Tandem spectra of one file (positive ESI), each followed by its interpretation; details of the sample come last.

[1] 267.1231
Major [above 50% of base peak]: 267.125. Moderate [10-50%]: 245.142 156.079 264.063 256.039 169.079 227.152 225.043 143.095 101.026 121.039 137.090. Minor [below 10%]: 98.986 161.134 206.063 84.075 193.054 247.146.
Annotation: Ion formula probably C12H20NaO5+. This ion alone may not settle the call. tR 3.6 min.

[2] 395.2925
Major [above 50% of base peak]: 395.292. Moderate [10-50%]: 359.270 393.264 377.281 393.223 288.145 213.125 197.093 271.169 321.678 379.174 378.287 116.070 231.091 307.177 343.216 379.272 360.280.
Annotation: Ion formula probably C22H39N2O4+. This scan alone may not settle the call. tR 3.6 min.

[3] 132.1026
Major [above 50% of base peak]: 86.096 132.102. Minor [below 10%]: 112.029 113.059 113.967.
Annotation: [M+H]+ of C6H13NO2; a weak lead is Leucine, CC(C)CC(N)C(=O)O or something close to it. Class: Carboxylic acids and derivatives. tR 3.7 min.
Candidates for C6H13NO2 [M+H]+, with the chance of each: Leucine, CC(C)CC(N)C(=O)O: 64%; Isoleucine, CCC(C)C(N)C(=O)O: 6%; something else: 30%
Annotated peaks: 132.102 C6H14NO2+ precursor; 86.096 C5H12N+ loss of CH2O2

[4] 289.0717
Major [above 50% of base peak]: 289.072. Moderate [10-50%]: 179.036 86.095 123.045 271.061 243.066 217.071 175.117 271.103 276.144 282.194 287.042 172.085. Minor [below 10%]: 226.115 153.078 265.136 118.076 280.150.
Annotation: Mass differences fit H2O to 271.061, CH2O2 to 243.066. Small ions: 86.095 C5H12N+. Often a marker: 86.095 (leucine or isoleucine immonium); isomers are possible. tR 3.7 min.

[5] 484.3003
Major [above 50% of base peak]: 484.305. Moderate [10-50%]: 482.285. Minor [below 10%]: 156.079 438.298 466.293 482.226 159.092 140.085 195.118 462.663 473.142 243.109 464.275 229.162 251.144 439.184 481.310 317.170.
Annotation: Mass differences fit H2O to 466.293, CH2O2 to 438.298. Tentative formulas, best first: C28H42N3O2S+ (78% of fragment height). tR 3.7 min.

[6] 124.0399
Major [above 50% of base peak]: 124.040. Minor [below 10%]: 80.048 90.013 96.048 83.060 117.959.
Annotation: [M+H]+ of C6H5NO2; a weak lead is nicotinic acid, O=C(O)c1cccnc1 or something close to it. tR 3.7 min.

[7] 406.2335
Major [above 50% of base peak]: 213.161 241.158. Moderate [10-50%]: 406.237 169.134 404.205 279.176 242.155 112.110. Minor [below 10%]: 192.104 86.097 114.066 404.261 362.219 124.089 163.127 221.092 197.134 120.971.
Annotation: Ion formula probably C21H32N3O5+. This scan alone may not settle the call. tR 3.7 min.
Annotated peaks: 406.237 C21H32N3O5+ precursor; 279.176 C20H23O+ loss of CH9N3O4; 242.155 C16H20NO+ loss of C5H12N2O4; 221.092 C11H13N2O3+ loss of C10H19NO2; 213.161 C11H21N2O2+ loss of C10H11NO3; 197.134 C15H17+; 192.104 C11H14NO2+; 169.134 C9H17N2O+; 114.066 C4H8N3O+; 86.097 C5H12N+

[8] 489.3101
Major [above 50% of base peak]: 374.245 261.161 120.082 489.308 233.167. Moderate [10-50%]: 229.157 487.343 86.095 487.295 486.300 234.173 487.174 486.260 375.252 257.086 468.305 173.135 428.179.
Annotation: Ion formula probably C26H41N4O5+. tR 3.7 min.
Annotated peaks: 489.308 C26H41N4O5+ precursor; 375.252 C23H35O4+ loss of C3H6N4O; 374.245 C21H32N3O3+ loss of C5H9NO2; 261.161 C15H21N2O2+; 257.086 C16H9N4+; 233.167 C14H21N2O+; 229.157 C11H21N2O3+; 173.135 C13H17+; 120.082 C8H10N+

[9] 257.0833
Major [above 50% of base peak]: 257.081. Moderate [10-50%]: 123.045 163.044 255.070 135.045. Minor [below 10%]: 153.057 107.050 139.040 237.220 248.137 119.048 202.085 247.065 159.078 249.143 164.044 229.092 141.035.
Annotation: C15H13O4+; most likely C15H12O4 as [M+H]+. No structure assigned. tR 3.7 min.
Candidates for C15H12O4 [M+H]+, with the chance of each: Dihydrodaidzein, O=C1c2ccc(O)cc2OCC1c1ccc(O)cc1: 32%; 6-hydroxy-3-phenoxy-2,3-dihydrochromen-4-one, O=C1c2cc(O)ccc2OCC1Oc1ccccc1: 4%; Demethyl medicarpin, Oc1ccc2c(c1)OC1c3ccc(O)cc3OCC21: 3%; something else: 61%
Annotated peaks: 257.081 C15H13O4+ precursor; 153.057 C8H9O3+ loss of C7H4O; 139.040 C7H7O3+ loss of C8H6O; 135.045 C8H7O2+ loss of C7H6O2; 123.045 C7H7O2+ loss of C8H6O2; 107.050 C7H7O+ loss of C8H6O3

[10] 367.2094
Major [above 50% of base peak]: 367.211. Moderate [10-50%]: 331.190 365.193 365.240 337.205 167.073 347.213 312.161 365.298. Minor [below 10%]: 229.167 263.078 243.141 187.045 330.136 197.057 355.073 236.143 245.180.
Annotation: Ion formula probably C20H31O6+. This scan alone may not settle the call. tR 3.7 min.

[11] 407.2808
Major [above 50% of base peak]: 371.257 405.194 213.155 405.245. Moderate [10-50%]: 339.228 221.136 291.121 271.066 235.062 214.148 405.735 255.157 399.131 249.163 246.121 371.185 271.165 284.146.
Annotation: Ion formula probably C24H39O5+. Much of the strong signal is not assigned to this ion. tR 3.8 min.

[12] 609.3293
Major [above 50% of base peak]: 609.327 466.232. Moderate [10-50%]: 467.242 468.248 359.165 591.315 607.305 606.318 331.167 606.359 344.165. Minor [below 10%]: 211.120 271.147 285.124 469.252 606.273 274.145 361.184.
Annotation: C33H45N4O7+; most likely C33H44N4O7 as [M+H]+. No structure assigned. Class: Tetrapyrroles and derivatives. This scan alone may not settle the call. tR 3.8 min.
Annotated peaks: 609.327 C33H45N4O7+ precursor; 591.315 C33H43N4O6+ loss of H2O; 468.248 C26H34N3O5+ loss of C7H11NO2; 467.242 C28H35O6+ loss of C5H10N4O; 466.232 C26H32N3O5+ loss of C7H13NO2; 361.184 C24H25O3+; 274.145 C16H20NO3+

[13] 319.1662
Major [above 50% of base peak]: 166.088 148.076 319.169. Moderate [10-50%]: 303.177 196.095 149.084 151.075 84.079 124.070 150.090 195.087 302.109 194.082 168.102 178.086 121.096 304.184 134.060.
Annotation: Ion formula probably C17H23N2O4+. This scan alone may not settle the call. tR 3.8 min.

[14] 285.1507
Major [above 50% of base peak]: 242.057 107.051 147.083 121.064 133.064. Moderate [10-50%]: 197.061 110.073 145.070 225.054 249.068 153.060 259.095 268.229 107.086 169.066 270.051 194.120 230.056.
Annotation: The ion is C18H21O3+. This scan alone may not settle the call. tR 3.9 min.

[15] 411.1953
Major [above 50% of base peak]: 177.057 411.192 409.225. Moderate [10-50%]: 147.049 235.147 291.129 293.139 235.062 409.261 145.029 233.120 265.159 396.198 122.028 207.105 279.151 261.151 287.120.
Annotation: Ion formula probably C23H27N2O5+. tR 3.9 min.
Candidates for C23H26N2O5 [M+H]+, with the chance of each: COc1cc(C=CC(=O)NCCCCNC(=O)C=Cc2ccc(O)cc2)ccc1O: 43%; something else: 57%
Annotated peaks: 411.192 C23H27N2O5+ precursor; 293.139 C16H21O5+ loss of C7H6N2; 279.151 C18H19N2O+ loss of C5H8O4; 261.151 C16H21O3+ loss of C7H6N2O2; 235.062 C12H11O5+ loss of C11H16N2; 233.120 C14H17O3+ loss of C9H10N2O2; 207.105 C12H15O3+; 177.057 C10H9O3+; 145.029 C9H5O2+

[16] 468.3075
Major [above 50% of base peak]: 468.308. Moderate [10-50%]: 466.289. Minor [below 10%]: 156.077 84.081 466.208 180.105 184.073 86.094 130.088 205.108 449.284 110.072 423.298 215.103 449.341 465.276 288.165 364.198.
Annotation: Ion formula probably C24H42N3O6+. This scan alone may not settle the call. tR 3.9 min.

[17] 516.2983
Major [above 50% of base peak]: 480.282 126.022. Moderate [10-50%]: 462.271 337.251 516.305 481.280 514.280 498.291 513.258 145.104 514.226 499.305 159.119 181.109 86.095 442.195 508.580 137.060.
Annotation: Ion formula probably C26H46NO7S+. Class: Steroids and steroid derivatives. tR 4.0 min.
Annotated peaks: 516.305 C26H46NO7S+ precursor; 498.291 C26H44NO6S+ loss of H2O; 480.282 C26H42NO5S+ loss of 2 H2O; 462.271 C26H40NO4S+ loss of 3 H2O; 337.251 C24H33O+ loss of C2H13NO6S; 181.109 C7H17O5+; 145.104 C8H17S+; 137.060 C8H9O2+; 126.022 C2H8NO3S+

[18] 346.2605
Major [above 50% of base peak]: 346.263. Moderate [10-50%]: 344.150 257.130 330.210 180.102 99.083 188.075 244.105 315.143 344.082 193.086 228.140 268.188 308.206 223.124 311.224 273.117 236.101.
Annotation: Ion formula probably C18H36NO5+. This scan alone may not settle the call. Much of the strong signal is not assigned to this ion. tR 4.1 min.

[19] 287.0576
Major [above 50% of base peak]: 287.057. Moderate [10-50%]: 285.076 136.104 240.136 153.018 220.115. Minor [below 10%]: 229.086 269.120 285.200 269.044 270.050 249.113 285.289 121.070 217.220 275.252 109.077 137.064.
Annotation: No confident match or formula. tR 4.1 min.

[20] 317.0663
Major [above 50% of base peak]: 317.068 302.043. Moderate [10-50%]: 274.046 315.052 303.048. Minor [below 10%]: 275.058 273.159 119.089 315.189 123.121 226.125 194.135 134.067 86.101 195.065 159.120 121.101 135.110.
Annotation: The ion is C16H13O7+. tR 4.1 min.

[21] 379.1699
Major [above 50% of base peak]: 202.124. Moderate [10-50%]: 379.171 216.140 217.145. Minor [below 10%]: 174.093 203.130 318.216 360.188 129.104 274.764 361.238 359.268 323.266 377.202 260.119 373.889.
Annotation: Tentative formulas, best first: C19H27N2O4S+ (66% of fragment height). tR 4.1 min.

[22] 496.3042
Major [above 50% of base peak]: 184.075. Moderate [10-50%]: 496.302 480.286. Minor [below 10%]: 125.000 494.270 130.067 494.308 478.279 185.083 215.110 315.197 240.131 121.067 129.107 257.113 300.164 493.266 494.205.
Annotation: A weak lead: PC 15:0, C23H46NO8P, [M+H]+. This scan alone may not settle the call. tR 4.1 min.
Annotated peaks: 496.302 C23H47NO8P+ precursor; 215.110 C14H15O2+; 185.083 C9H13O4+; 130.067 C9H8N+; 125.000 C2H6O4P+; 121.067 C8H9O+

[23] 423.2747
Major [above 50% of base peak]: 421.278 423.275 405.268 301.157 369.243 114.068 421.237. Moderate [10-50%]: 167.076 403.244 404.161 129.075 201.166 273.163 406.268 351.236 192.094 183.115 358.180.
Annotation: The ion is C24H39O6+. This scan alone may not settle the call. tR 4.1 min.

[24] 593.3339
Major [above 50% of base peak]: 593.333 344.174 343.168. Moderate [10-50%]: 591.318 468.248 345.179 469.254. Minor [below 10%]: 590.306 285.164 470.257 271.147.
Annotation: C33H45N4O6+; most likely C33H44N4O6 as [M+H]+. No structure assigned. Class: Tetrapyrroles and derivatives. tR 4.1 min.
Candidates for C33H44N4O6 [M+H]+, with the chance of each: CCC1=C(C)C(=O)NC1CC1=NC(=Cc2[nH]c(CC3NC(=O)C(CC)C3C)c(C)c2CCC(=O)O)C(CCC(=O)O)=C1C (in silico): 12%; CCC=C(C)C(Cc1[nH]c(C=C2N=C(CC3NC(=O)C(C)=C3CC)C(C)=C2CCC(=O)O)c(CCC(=O)O)c1C)NC=O: 4%; something else: 84%
Annotated peaks: 593.333 C33H45N4O6+ precursor; 469.254 C30H33N2O3+ loss of C3H12N2O3; 468.248 C26H34N3O5+ loss of C7H11NO

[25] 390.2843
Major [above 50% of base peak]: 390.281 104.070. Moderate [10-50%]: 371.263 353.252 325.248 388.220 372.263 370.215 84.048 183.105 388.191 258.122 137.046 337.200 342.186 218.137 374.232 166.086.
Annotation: Small ions: 104.070 C4H10NO2+. tR 4.1 min.

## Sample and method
Sample origin: Mus musculus
Acquired on: maXis
Study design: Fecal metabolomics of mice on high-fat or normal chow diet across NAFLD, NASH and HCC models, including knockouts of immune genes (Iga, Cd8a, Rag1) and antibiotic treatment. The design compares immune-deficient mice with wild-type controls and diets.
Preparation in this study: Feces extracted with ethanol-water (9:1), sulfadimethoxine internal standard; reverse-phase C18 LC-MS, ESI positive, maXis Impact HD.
Sample: treatment: normal chow diet; method: reverse phase C18, ESI positive, maXis Impact HD; health: CD8KO; extract: ethanol-water (9:1); time: 11 months; material: feces; antibiotics: none; strain: C57Bl/6; genotype: Cd8a knockout
Dataset: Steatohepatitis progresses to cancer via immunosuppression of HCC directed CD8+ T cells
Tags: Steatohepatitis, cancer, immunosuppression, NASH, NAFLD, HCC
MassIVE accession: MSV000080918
